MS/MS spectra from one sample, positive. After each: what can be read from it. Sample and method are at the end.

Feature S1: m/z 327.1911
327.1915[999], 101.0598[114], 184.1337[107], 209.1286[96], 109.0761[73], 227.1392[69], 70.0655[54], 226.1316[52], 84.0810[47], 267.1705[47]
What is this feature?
C16H27N2O5+; most likely C16H26N2O5 as [M+H]+. No structure assigned. A better scan would help confirm this. Retention time: 0.9 min.
Annotated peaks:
m/z 327.1915 C16H27N2O5+ (precursor)
m/z 267.1705 C14H23N2O3+ (loss of C2H4O2)
m/z 227.1392 C11H19N2O3+ (loss of C5H8O2)
m/z 226.1316 C11H18N2O3+•
m/z 209.1286 C11H17N2O2+ (loss of C5H10O3)
m/z 184.1337 C10H18NO2+ (loss of C6H9NO3)
m/z 109.0761 C6H9N2+
m/z 101.0598 C5H9O2+
m/z 84.0810 C5H10N+
m/z 70.0655 C4H8N+
Candidates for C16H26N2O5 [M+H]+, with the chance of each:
CC(C)(C)OC(=O)N1CCCC(C(=O)N2CCCC2C(=O)O)C1: 0.31
not listed: 0.69

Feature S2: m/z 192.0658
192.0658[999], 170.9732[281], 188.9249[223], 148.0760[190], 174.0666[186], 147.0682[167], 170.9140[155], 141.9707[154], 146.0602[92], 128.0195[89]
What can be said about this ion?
Ion formula C10H10NO3+; adduct and structure open. A better scan would help confirm this. Retention time: 1.0 min.

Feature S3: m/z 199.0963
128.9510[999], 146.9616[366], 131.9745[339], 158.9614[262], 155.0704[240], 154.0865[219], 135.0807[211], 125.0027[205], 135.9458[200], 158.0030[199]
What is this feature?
Precursor loses CH2O2 + H2O to 135.0807. Fragments with one fitting formula: 155.0704 C8H11O3+, 154.0865 C8H12NO2+, 135.0807 C9H11O+. Formula: undetermined. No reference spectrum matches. Retention time: 1.1 min.

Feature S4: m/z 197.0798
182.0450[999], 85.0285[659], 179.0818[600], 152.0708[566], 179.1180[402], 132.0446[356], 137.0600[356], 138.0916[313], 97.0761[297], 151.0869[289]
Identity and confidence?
Fragments with one fitting formula: 152.0708 C8H10NO2+, 151.0869 C8H11N2O+, 137.0600 C8H9O2+, 85.0285 C4H5O2+. Formula: undetermined. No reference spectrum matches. Retention time: 0.8 min.

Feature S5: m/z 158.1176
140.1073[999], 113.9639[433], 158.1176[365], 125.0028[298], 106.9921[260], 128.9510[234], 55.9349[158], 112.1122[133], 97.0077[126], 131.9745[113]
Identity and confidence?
Ion formula C8H16NO2+; adduct and structure open. Much of the strong signal is not assigned to this ion. Retention time: 1.0 min.

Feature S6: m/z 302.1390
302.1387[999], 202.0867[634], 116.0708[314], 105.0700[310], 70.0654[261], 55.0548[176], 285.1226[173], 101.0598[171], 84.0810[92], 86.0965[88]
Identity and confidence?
Ion formula probably C17H20NO4+. Retention time: 1.2 min.
Annotated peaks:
m/z 302.1387 C17H20NO4+ (precursor)
m/z 202.0867 C12H12NO2+ (loss of C5H8O2)
m/z 116.0708 C5H10NO2+ (loss of C12H10O2)
m/z 105.0700 C8H9+ (loss of C9H11NO4)
m/z 101.0598 C5H9O2+
m/z 86.0965 C5H12N+
m/z 84.0810 C5H10N+
m/z 70.0654 C4H8N+
m/z 55.0548 C4H7+

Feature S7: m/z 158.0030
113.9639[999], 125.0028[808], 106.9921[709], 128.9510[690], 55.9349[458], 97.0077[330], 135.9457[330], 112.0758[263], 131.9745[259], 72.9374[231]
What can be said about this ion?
Reads as inorganic or metal-containing ion. Retention time: 0.9 min.

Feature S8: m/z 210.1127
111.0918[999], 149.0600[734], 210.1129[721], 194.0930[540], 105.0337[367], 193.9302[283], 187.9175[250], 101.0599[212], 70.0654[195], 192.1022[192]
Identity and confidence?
Ion formula C11H16NO3+; adduct and structure open. Retention time: 1.0 min.
Annotated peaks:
m/z 210.1129 C11H16NO3+ (precursor)
m/z 192.1022 C11H14NO2+ (loss of H2O)
m/z 149.0600 C9H9O2+ (loss of C2H7NO)
m/z 105.0337 C7H5O+ (loss of C4H11NO2)
m/z 101.0599 C5H9O2+ (loss of C6H7NO)
m/z 70.0654 C4H8N+ (loss of C7H8O3)

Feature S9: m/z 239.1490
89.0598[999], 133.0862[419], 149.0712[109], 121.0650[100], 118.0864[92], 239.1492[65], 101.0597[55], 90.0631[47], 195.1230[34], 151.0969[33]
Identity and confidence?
Tentatively pentaethylene glycol, OCCOCCOCCOCCOCCO (C10H22O6, [M+H]+). Retention time: 0.9 min.
Annotated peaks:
m/z 239.1492 C10H23O6+ (precursor)
m/z 133.0862 C6H13O3+ (loss of C4H10O3)
m/z 121.0650 C8H9O+ (loss of C2H14O5)
m/z 101.0597 C5H9O2+ (loss of C5H14O4)
m/z 89.0598 C4H9O2+ (loss of C6H14O4)
Candidates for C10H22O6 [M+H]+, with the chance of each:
pentaethylene glycol, OCCOCCOCCOCCOCCO: 0.52
not listed: 0.48

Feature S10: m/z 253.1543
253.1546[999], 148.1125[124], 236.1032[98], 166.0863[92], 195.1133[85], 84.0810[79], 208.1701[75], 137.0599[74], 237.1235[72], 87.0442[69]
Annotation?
Ion formula probably C13H21N2O3+. A better scan would help confirm this. Retention time: 0.8 min.
Annotated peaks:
m/z 253.1546 C13H21N2O3+ (precursor)
m/z 237.1235 C12H17N2O3+ (loss of CH4)
m/z 195.1133 C10H15N2O2+ (loss of C3H6O)
m/z 166.0863 C9H12NO2+ (loss of C4H9NO)
m/z 148.1125 C10H14N+ (loss of C3H7NO3)
m/z 137.0599 C8H9O2+ (loss of C5H12N2O)
m/z 87.0442 C4H7O2+ (loss of C9H14N2O)
m/z 84.0810 C5H10N+ (loss of C8H11NO3)

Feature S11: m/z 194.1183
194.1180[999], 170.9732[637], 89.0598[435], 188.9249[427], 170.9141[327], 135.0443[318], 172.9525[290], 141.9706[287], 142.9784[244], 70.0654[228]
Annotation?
Ion formula C11H16NO2+; adduct and structure open. A better scan would help confirm this. Much of the strong signal is not assigned to this ion. Retention time: 0.9 min.

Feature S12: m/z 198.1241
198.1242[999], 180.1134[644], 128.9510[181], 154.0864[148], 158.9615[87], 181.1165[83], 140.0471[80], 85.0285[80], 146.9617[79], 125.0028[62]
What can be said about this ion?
Ion formula probably C9H16N3O2+. Retention time: 1.0 min.
Annotated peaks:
m/z 198.1242 C9H16N3O2+ (precursor)
m/z 180.1134 C9H14N3O+ (loss of H2O)
m/z 154.0864 C8H12NO2+ (loss of CH4N2)
m/z 85.0285 C4H5O2+ (loss of C5H11N3)
Candidates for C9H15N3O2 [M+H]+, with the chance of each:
O=C(O)CCCNCCc1cnc[nH]1 (in silico): 0.13
not listed: 0.87

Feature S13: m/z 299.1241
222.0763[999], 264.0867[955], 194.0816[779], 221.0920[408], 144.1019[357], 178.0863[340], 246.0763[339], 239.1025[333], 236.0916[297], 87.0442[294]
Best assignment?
Ion formula probably C13H19N2O6+. Retention time: 0.9 min.
Annotated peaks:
m/z 264.0867 C13H14NO5+ (loss of H2O + NH3)
m/z 246.0763 C13H12NO4+ (loss of 2 H2O + NH3)
m/z 239.1025 C11H15N2O4+ (loss of C2H4O2)
m/z 236.0916 C12H14NO4+ (loss of CH5NO2)
m/z 222.0763 C11H12NO4+ (loss of C2H7NO2)
m/z 221.0920 C11H13N2O3+ (loss of C2H6O3)
m/z 194.0816 C10H12NO3+ (loss of C3H7NO3)
m/z 178.0863 C10H12NO2+ (loss of C3H7NO4)
m/z 144.1019 C7H14NO2+ (loss of C6H5NO4)
m/z 87.0442 C4H7O2+
Candidates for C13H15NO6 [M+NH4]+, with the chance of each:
O=C(O)CCc1cc(O)c2n(c1=O)C(C(=O)O)CCC2: 0.16
not listed: 0.84

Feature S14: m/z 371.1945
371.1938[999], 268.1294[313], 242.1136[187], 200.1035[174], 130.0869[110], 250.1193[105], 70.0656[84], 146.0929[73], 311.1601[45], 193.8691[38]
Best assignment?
Fragments with one fitting formula: 146.0929 C5H12N3O2+, 130.0869 C6H12NO2+, 70.0656 C4H8N+. Commonly read as 70.0656 (proline immonium), though other structures fit. Formula: undetermined. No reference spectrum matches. Retention time: 0.8 min.

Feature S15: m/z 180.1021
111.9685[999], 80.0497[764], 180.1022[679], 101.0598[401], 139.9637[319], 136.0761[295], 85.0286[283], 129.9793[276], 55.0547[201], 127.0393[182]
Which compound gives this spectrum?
Ion formula probably C10H14NO2+. Retention time: 0.9 min.
Annotated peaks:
m/z 180.1022 C10H14NO2+ (precursor)
m/z 136.0761 C8H10NO+ (loss of C2H4O)
m/z 101.0598 C5H9O2+ (loss of C5H5N)
m/z 85.0286 C4H5O2+ (loss of C6H9N)
m/z 80.0497 C5H6N+ (loss of C5H8O2)
m/z 55.0547 C4H7+ (loss of C6H7NO2)
Candidates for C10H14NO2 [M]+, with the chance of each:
carboxybutylpyridinium, O=C(O)CCCC[n+]1ccccc1: 0.11
not listed: 0.89

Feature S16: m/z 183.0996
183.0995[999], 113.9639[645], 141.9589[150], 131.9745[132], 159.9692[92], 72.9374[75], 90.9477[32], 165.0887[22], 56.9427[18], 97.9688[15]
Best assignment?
Reads as inorganic or metal-containing ion. Retention time: 0.9 min.

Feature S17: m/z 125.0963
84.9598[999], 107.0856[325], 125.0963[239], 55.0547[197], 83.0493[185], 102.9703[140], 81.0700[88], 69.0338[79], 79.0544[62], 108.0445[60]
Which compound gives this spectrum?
C8H13O+; most likely C8H12O as [M+H]+. No structure assigned. Much of the strong signal is not assigned to this ion. Retention time: 0.9 min.

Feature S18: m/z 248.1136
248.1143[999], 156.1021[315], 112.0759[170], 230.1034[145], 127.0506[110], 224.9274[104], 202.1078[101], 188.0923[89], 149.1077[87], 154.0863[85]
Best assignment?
Ion formula probably C10H18NO6+. Class: Carboxylic acids and derivatives. Retention time: 0.8 min.
Annotated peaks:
m/z 248.1143 C10H18NO6+ (precursor)
m/z 230.1034 C10H16NO5+ (loss of H2O)
m/z 202.1078 C9H16NO4+ (loss of CH2O2)
m/z 188.0923 C8H14NO4+ (loss of C2H4O2)
m/z 156.1021 C8H14NO2+ (loss of C2H4O4)
m/z 154.0863 C8H12NO2+ (loss of C2H6O4)
m/z 112.0759 C6H10NO+ (loss of C4H8O5)

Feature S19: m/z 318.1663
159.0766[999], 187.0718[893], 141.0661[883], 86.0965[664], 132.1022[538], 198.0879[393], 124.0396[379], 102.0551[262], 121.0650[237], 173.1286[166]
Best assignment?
[M+H]+ of C13H23N3O6; a weak lead is Gly-Glu-Leu, CC(C)CC(NC(=O)C(CCC(=O)O)NC(=O)CN)C(=O)O or something close to it. Class: Carboxylic acids and derivatives. Retention time: 0.9 min.
Annotated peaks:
m/z 198.0879 C8H12N3O3+ (loss of C5H12O3)
m/z 187.0718 C7H11N2O4+ (loss of C6H13NO2)
m/z 173.1286 C8H17N2O2+ (loss of C5H7NO4)
m/z 159.0766 C6H11N2O3+ (loss of C7H13NO3)
m/z 141.0661 C6H9N2O2+ (loss of C7H15NO4)
m/z 132.1022 C6H14NO2+ (loss of C7H10N2O4)
m/z 124.0396 C6H6NO2+ (loss of C7H18N2O4)
m/z 121.0650 C8H9O+ (loss of C5H15N3O5)
m/z 102.0551 C4H8NO2+
m/z 86.0965 C5H12N+
Candidates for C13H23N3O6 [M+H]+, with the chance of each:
Gly-Glu-Leu, CC(C)CC(NC(=O)C(CCC(=O)O)NC(=O)CN)C(=O)O: 0.33
Gly-Glu-Ile, CCC(C)C(NC(=O)C(CCC(=O)O)NC(=O)CN)C(=O)O: 0.09
not listed: 0.58

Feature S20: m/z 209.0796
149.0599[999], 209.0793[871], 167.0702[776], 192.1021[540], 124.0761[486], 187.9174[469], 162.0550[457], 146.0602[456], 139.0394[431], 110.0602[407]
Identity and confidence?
Precursor loses C2H2O to 167.0702. Fragments with one fitting formula: 139.0394 C7H7O3+. Formula: undetermined. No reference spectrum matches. Retention time: 0.8 min.

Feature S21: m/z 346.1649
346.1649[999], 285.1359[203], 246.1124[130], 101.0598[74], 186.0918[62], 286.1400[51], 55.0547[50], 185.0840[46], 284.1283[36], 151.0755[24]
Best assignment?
Ion formula probably C19H24NO5+. A better scan would help confirm this. Retention time: 1.0 min.
Annotated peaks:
m/z 346.1649 C19H24NO5+ (precursor)
m/z 285.1359 C17H19NO3+•
m/z 284.1283 C17H18NO3+ (loss of C2H6O2)
m/z 246.1124 C14H16NO3+ (loss of C5H8O2)
m/z 186.0918 C12H12NO+ (loss of C7H12O4)
m/z 185.0840 C12H11NO+•
m/z 151.0755 C9H11O2+ (loss of C10H13NO3)
m/z 101.0598 C5H9O2+
m/z 55.0547 C4H7+

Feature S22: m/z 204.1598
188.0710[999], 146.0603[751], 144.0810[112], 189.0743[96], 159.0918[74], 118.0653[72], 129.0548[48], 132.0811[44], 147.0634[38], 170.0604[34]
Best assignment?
Ion formula C10H22NO3+; adduct and structure open. A better scan would help confirm this. Much of the strong signal is not assigned to this ion. Retention time: 1.1 min.

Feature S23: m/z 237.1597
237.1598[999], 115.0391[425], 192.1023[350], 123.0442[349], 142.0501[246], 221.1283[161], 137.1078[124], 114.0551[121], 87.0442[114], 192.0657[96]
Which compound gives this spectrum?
Ion formula probably C13H21N2O2+. A better scan would help confirm this. Retention time: 1.2 min.
Annotated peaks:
m/z 237.1598 C13H21N2O2+ (precursor)
m/z 221.1283 C12H17N2O2+ (loss of CH4)
m/z 192.1023 C11H14NO2+ (loss of C2H7N)
m/z 137.1078 C8H13N2+ (loss of C5H8O2)
m/z 123.0442 C7H7O2+ (loss of C6H14N2)
m/z 114.0551 C5H8NO2+ (loss of C8H13N)
m/z 87.0442 C4H7O2+ (loss of C9H14N2)

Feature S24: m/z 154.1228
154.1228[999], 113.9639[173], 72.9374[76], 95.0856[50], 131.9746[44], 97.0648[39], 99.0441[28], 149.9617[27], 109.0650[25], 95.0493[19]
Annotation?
Ion formula probably C9H16NO+. Retention time: 1.0 min.

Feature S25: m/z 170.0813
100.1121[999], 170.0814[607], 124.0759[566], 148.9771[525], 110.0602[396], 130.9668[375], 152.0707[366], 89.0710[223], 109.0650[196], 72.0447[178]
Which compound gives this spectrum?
Ion formula C8H12NO3+; adduct and structure open. Retention time: 0.8 min.

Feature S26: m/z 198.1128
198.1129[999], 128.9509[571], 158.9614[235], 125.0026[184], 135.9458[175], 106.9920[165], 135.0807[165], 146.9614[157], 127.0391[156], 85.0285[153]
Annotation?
Fragments with one fitting formula: 135.0807 C9H11O+, 127.0391 C6H7O3+, 85.0285 C4H5O2+. Formula: undetermined. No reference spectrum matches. Retention time: 1.2 min.

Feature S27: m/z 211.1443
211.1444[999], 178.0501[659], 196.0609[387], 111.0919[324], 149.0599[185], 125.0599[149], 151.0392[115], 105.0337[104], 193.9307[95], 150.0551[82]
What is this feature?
C11H19N2O2+; most likely C11H18N2O2 as [M+H]+. No structure assigned. Retention time: 1.0 min.

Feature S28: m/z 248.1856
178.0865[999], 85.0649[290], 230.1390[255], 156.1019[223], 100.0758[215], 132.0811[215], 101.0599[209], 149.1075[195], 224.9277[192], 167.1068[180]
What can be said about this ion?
Ion formula probably C12H26NO4+. A better scan would help confirm this. Much of the strong signal is not assigned to this ion. Retention time: 1.1 min.

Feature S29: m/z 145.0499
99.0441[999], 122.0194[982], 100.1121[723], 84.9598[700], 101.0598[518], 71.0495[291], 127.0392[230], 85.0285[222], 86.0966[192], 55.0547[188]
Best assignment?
Precursor loses H2O to 127.0392, CO2 to 101.0598, CH2O2 to 99.0441, C2H2O3 to 71.0495. Fragments with one fitting formula: 127.0392 C6H7O3+, 101.0598 C5H9O2+, 99.0441 C5H7O2+, 85.0285 C4H5O2+, 71.0495 C4H7O+, 55.0547 C4H7+. Formula: undetermined. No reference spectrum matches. Retention time: 0.8 min.

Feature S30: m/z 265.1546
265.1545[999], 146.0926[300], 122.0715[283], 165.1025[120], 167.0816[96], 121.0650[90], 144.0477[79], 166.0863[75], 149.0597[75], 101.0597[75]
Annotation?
Ion formula probably C14H21N2O3+. A better scan would help confirm this. Retention time: 1.1 min.
Annotated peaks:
m/z 265.1545 C14H21N2O3+ (precursor)
m/z 167.0816 C8H11N2O2+ (loss of C6H10O)
m/z 166.0863 C9H12NO2+ (loss of C5H9NO)
m/z 165.1025 C9H13N2O+ (loss of C5H8O2)
m/z 149.0597 C9H9O2+ (loss of C5H12N2O)
m/z 121.0650 C8H9O+ (loss of C6H12N2O2)
m/z 101.0597 C5H9O2+ (loss of C9H12N2O)
